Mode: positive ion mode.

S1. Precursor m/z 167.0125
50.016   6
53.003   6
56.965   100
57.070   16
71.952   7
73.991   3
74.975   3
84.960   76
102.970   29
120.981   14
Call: Reads as inorganic or metal-containing ion. Retention time: 11.8 min.

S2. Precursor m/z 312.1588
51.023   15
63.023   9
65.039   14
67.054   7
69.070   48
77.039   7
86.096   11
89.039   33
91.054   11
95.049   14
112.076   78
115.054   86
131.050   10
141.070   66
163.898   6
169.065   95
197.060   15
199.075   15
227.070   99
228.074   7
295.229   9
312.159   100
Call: Tentatively Piperettine, O=C(C=CC=CC=Cc1ccc2c(c1)OCO2)N1CCCCC1 (C19H21NO3, [M+H]+). Class: Benzodioxoles. Retention time: 11.8 min.
Candidates for C19H21NO3 [M+H]+, with the chance of each: Piperettine, O=C(C=CC=CC=Cc1ccc2c(c1)OCO2)N1CCCCC1, p=0.63 | none of these, p=0.37

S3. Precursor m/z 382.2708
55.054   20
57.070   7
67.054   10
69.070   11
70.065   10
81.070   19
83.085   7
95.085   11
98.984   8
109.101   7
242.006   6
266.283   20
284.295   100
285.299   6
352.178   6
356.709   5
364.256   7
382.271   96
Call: Mass differences fit H3PO4 to 284.295. Fragment formulas: 284.295 C18H38NO+, 95.085 C7H11+, 81.070 C6H9+, 55.054 C4H7+. Probably SPBP 18:0;O2, C18H40NO5P, as [M+H]+. Retention time: 11.7 min.

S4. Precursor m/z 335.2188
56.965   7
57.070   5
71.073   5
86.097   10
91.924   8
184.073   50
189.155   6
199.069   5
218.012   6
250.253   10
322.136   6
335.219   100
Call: Small ions: 86.097 C5H12N+, 57.070 C4H9+. No formula scored well. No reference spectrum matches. Retention time: 11.8 min.

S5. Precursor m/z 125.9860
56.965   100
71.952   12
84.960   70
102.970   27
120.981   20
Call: Reads as inorganic or metal-containing ion. Retention time: 11.8 min.

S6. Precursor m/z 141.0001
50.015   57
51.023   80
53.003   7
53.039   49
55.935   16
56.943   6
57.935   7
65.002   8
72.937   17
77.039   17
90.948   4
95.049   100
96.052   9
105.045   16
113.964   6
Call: Fragments: 77.039 C6H5+, 53.039 C4H5+, 51.023 C4H3+. Ion formula C6H5O2S+; adduct and structure open. Class: Benzene and substituted derivatives. Retention time: 11.8 min.

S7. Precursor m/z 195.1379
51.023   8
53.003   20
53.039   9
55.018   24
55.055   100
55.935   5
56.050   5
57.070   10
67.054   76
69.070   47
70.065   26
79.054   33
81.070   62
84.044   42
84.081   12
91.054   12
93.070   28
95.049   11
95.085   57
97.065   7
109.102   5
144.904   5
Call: Small ions: 81.070 C6H9+, 67.054 C5H7+, 55.055 C4H7+. No formula scored well. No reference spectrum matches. Retention time: 11.8 min.

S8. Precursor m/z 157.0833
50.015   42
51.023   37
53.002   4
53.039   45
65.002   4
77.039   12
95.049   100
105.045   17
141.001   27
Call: Candidate ion formulas, none certain: C6H14NaO3+ 0.11. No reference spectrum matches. Retention time: 11.8 min.

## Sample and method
Sample origin: Homo sapiens
Instrument: Q Exactive
Clinical group: first episode psychosis
Material: plasma
Dataset: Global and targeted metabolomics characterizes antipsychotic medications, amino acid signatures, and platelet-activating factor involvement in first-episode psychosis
